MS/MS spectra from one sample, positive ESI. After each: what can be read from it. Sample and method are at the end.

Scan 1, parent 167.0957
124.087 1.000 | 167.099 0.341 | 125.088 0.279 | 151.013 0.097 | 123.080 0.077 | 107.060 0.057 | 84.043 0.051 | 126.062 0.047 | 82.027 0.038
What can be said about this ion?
No formula scored well. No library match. Elutes at 608 s.

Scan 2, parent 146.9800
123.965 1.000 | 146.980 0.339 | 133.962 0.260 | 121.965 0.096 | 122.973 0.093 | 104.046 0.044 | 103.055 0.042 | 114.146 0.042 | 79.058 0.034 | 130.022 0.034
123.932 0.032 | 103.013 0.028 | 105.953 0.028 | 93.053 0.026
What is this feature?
Likely inorganic or metal-containing ion. Elutes at 596 s.

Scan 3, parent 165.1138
124.087 1.000 "C6H10N3+ loss of C2H3N" | 165.113 0.697 "precursor" | 148.088 0.115 "C8H10N3+ loss of NH3" | 125.092 0.099 | 83.062 0.097 | 125.071 0.084 | 84.044 0.077 | 123.089 0.047 | 98.073 0.041 | 138.050 0.038
111.053 0.034 | 149.076 0.032 | 107.061 0.029
Which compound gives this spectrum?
Composition C8H13N4+; not identified further. A better scan would help confirm this. Elutes at 572 s.

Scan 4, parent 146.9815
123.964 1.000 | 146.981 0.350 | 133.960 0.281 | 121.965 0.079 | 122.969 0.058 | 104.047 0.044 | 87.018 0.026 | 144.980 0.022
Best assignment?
Likely inorganic or metal-containing ion. Elutes at 612 s.

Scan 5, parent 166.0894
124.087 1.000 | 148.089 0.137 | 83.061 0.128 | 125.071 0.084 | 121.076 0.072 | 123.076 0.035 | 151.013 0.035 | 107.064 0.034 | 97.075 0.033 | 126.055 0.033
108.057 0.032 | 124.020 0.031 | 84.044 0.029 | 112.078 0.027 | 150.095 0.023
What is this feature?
No formula scored well. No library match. Elutes at 611 s.

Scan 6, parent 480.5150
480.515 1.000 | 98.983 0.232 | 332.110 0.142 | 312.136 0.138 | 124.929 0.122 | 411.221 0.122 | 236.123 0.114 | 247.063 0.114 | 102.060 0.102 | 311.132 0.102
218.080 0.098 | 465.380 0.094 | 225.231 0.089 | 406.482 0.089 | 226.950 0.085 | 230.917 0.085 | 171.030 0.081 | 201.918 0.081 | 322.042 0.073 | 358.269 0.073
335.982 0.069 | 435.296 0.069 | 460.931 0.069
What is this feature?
Ion formula probably C32H66NO+. A better scan would help confirm this. Elutes at 574 s.

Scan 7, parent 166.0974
166.098 1.000 "precursor" | 124.087 0.642 "C6H10N3+ loss of C2H2O" | 125.075 0.062 | 123.078 0.037 | 83.062 0.034 | 148.088 0.031 | 150.061 0.018 | 127.099 0.013 | 150.095 0.013
What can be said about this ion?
Likely formula C8H11N3O ([M+H]+, ion C8H12N3O+). Class: Organonitrogen compounds. A better scan would help confirm this. Elutes at 598 s.
Chance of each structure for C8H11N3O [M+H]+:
  7% N-(2,5-dimethylpyrimidin-4-yl)acetamide, CC(=O)Nc1nc(C)ncc1C (in silico)
  6% N-(2,6-dimethylpyrimidin-4-yl)acetamide, CC(=O)Nc1cc(C)nc(C)n1 (in silico)
  5% N-(4,6-dimethylpyrimidin-2-yl)acetamide, CC(=O)Nc1nc(C)cc(C)n1
  82% something else

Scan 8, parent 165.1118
124.087 1.000 "C6H10N3+ loss of H4NNa" | 165.112 0.522 "precursor" | 83.060 0.173 "C4H7N2+ loss of C2H7N2Na" | 148.088 0.171 | 125.086 0.071 | 123.089 0.058 "C5H12N2Na+ loss of CH2N2" | 82.063 0.053 "C3H9NNa+ loss of C3H5N3" | 155.831 0.053 | 111.841 0.040 | 125.070 0.033
108.079 0.030 | 121.096 0.030 | 135.092 0.024 | 81.044 0.023 | 149.067 0.022
Identity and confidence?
Ion formula probably C6H14N4Na+. The call may need more than this one scan. Elutes at 591 s.

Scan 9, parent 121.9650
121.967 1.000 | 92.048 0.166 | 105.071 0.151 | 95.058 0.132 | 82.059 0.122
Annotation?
Likely inorganic or metal-containing ion. A better scan would help confirm this. Elutes at 588 s.

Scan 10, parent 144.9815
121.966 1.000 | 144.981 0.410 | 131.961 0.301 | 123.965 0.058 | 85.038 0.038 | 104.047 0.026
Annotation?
Likely inorganic or metal-containing ion. Elutes at 587 s.

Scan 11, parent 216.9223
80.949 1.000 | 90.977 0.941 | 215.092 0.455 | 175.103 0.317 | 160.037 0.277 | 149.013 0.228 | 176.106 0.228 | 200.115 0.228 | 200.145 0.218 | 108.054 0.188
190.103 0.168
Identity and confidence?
Reads as salt cluster ion (C2H2O4ClNa4+). A better scan would help confirm this. Elutes at 601 s.

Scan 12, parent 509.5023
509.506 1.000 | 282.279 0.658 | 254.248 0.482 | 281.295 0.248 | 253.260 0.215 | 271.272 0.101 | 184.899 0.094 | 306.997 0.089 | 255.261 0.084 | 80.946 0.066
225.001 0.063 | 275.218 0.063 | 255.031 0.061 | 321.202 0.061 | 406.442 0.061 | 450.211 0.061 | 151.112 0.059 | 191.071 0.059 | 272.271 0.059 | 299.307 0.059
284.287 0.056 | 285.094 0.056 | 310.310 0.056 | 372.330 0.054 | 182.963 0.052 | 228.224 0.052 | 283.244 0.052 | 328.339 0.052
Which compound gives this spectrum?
Ion formula probably C32H65N2O2+. A better scan would help confirm this. Elutes at 585 s.

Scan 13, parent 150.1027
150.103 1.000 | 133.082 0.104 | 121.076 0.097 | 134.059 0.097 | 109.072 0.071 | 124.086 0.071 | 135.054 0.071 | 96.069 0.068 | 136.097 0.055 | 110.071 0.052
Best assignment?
Composition C8H12N3+; not identified further. A better scan would help confirm this. Elutes at 581 s.

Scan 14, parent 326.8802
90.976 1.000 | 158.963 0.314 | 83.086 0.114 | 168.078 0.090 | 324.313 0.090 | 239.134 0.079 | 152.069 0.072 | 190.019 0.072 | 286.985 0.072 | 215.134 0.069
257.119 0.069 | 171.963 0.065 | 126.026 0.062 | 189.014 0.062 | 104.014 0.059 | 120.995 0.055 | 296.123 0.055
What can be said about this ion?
Likely inorganic or metal-containing ion. A better scan would help confirm this. Elutes at 589 s.

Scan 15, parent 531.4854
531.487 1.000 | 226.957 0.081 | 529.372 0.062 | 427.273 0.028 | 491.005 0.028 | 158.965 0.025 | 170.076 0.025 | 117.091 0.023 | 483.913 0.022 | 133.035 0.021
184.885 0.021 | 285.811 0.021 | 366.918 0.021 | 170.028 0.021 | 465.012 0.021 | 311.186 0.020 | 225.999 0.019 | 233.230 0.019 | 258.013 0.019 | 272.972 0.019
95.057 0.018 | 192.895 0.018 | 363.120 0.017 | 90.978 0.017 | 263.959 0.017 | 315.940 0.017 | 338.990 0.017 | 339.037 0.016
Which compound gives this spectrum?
Ion formula probably C32H64N2NaO2+. This ion alone may not settle the call. Elutes at 585 s.

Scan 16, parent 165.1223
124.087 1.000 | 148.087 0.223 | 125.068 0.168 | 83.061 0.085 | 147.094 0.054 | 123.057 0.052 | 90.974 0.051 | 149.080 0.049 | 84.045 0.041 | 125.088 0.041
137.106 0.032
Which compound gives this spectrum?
Ion formula probably C9H14N3+. The selected precursor is its M+1 isotope peak. Elutes at 593 s.

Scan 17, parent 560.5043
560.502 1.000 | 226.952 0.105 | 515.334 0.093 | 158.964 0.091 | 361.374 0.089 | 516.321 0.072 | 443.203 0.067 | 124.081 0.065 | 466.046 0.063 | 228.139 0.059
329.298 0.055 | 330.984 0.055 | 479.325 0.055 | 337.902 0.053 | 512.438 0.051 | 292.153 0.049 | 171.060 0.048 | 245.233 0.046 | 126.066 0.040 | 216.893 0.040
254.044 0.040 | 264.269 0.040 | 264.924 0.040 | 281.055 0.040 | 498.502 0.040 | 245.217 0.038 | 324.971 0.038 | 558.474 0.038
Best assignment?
Ion formula probably C36H66NO3+. A better scan would help confirm this. Elutes at 597 s.

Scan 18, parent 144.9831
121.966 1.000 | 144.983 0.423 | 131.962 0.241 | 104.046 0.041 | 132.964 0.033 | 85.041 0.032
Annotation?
Likely inorganic or metal-containing ion. Elutes at 589 s.

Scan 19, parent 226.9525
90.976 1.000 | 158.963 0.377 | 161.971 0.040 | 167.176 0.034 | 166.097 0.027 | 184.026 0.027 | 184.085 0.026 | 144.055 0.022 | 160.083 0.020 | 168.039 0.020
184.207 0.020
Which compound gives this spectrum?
Reads as salt cluster ion (C3H3O6Na4+). Elutes at 607 s.

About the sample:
Organism or sample type: Homo sapiens
Mass spectrometer: maXis
Study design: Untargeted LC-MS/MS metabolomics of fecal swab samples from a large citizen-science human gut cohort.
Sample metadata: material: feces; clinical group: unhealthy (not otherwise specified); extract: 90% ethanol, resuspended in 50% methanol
Data set: AmericanGut3K dataset
Keywords: Fecal
Accession: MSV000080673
